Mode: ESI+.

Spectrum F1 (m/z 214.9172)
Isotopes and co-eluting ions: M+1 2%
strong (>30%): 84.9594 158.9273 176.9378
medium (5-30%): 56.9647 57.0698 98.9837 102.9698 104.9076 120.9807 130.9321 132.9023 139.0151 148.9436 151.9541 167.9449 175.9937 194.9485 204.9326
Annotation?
Reads as inorganic or metal-containing ion. (p = 0.80). RT 842 s. Collision energy 35.

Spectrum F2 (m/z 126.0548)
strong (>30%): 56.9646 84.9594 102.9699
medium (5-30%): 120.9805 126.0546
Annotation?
The ion is C6H8NO2+. Some main peaks are unassigned, so the spectrum may be mixed. The spectrum may be mixed. RT 843 s. Collision energy 35.

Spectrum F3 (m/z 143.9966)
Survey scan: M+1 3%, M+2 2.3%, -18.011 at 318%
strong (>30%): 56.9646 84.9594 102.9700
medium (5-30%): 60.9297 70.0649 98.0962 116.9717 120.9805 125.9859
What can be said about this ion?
Reads as inorganic or metal-containing ion. (p = 0.80). RT 842 s. Collision energy 35.

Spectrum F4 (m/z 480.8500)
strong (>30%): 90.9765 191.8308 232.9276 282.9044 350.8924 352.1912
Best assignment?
Reads as inorganic or metal-containing ion. (p = 0.80). RT 841 s. Collision energy 35.

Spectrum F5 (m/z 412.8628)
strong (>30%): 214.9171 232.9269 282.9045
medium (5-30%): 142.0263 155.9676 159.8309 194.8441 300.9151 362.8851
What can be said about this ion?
Reads as inorganic or metal-containing ion. (p = 0.80). RT 843 s. Collision energy 35.

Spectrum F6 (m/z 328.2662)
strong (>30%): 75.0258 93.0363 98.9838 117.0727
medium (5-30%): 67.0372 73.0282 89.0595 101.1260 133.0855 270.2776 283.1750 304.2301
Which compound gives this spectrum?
Unassigned. The spectrum may be mixed. RT 840 s. Collision energy 35.

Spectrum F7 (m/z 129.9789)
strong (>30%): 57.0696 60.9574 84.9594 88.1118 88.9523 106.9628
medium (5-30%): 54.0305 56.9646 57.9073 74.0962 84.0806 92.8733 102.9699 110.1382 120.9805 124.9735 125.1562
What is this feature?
Reads as inorganic or metal-containing ion. (p = 0.80) The spectrum may be mixed. RT 841 s. Collision energy 35.

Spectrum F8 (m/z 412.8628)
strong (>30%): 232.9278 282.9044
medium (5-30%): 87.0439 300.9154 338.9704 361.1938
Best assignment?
Reads as inorganic or metal-containing ion. (p = 0.80). RT 840 s. Collision energy 35.

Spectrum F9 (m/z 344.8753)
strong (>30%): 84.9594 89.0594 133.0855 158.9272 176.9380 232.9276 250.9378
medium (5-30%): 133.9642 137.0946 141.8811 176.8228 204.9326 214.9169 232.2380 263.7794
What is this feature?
Reads as inorganic or metal-containing ion. (p = 0.80) The spectrum may be mixed. RT 843 s. Collision energy 35.

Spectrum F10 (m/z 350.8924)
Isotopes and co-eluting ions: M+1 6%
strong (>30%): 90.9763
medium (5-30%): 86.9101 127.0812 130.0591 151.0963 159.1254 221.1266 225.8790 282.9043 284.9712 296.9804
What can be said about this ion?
Reads as inorganic or metal-containing ion. (p = 0.65). RT 843 s. Collision energy 35.

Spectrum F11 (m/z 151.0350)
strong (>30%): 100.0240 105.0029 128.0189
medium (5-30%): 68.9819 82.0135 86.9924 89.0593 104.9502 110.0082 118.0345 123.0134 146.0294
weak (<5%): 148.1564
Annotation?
Probably not a sample metabolite as such: magnesium adduct ion, MgC5H7N2O2+. (p = 0.79) The spectrum may be mixed. RT 841 s. Collision energy 35.

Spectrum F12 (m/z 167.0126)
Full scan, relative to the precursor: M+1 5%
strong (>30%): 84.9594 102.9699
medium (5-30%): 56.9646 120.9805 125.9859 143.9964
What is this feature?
Reads as inorganic or metal-containing ion. (p = 0.80). RT 841 s. Collision energy 35.

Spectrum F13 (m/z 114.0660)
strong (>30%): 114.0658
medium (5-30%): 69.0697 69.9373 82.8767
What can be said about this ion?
Tentative composition C4H8N3O+. This scan alone may not settle the call. RT 842 s. Collision energy 35.

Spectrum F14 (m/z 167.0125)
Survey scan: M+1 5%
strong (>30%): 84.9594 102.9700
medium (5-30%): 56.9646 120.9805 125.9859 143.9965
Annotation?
Reads as inorganic or metal-containing ion. (p = 0.80). RT 844 s. Collision energy 35.

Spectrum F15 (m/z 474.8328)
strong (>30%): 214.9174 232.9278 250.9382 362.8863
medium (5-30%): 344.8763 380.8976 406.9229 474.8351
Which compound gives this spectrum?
Reads as inorganic or metal-containing ion. (p = 0.80). RT 844 s. Collision energy 35.

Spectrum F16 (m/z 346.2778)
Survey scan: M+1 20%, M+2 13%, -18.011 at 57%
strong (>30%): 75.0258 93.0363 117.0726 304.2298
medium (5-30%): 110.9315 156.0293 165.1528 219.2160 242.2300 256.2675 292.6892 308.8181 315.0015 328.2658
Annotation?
Losses from the precursor: H2O to 328.2658, C3H6 to 304.2298. Tentative formulas, best first: C19H40NO2S+ (56% of fragment height). RT 842 s. Collision energy 35.

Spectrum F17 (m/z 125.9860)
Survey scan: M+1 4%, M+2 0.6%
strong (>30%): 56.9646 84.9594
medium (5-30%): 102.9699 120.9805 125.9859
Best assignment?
Reads as inorganic or metal-containing ion. (p = 0.80). RT 843 s. Collision energy 35.

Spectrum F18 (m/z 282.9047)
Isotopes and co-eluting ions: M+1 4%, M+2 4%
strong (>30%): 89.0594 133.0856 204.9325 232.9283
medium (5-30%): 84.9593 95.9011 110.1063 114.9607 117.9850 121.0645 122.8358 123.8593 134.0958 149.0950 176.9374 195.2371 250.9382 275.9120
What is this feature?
Reads as inorganic or metal-containing ion. This scan alone may not settle the call. (p = 0.78). RT 843 s. Collision energy 35.

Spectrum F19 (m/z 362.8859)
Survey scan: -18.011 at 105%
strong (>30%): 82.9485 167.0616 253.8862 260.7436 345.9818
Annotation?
Reads as inorganic or metal-containing ion. (p = 0.65). RT 843 s. Collision energy 35.

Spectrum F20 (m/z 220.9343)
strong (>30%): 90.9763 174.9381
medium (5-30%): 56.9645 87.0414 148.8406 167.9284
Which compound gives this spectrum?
Reads as inorganic or metal-containing ion. (p = 0.65). RT 844 s. Collision energy 35.

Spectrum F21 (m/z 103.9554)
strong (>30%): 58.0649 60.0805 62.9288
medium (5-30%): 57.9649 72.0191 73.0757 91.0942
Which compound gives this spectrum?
Unassigned. RT 844 s. Collision energy 35.

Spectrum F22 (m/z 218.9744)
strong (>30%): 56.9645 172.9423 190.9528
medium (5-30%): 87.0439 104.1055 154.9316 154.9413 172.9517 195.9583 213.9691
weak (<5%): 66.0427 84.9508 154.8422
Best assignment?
Reads as inorganic or metal-containing ion. (p = 0.80). RT 841 s. Collision energy 35.

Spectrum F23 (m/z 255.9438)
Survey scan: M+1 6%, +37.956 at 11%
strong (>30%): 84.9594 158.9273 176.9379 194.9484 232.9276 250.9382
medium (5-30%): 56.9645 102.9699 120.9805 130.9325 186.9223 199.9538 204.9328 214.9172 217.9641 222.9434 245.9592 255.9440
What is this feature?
Reads as inorganic or metal-containing ion. (p = 0.80). RT 841 s. Collision energy 35.

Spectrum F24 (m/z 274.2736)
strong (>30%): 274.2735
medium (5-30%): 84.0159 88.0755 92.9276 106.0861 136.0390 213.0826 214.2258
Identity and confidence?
The ion is C16H36NO2+. The spectrum may be mixed. RT 841 s. Collision energy 35.

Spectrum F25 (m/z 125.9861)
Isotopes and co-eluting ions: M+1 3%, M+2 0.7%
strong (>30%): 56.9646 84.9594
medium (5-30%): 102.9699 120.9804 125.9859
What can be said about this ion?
Reads as inorganic or metal-containing ion. (p = 0.80). RT 840 s. Collision energy 35.

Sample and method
Acquired on: Obitrap ID-X Tribrid
Run details: method: HILIC, positive ESI, metabolomics; run type: blank
Project: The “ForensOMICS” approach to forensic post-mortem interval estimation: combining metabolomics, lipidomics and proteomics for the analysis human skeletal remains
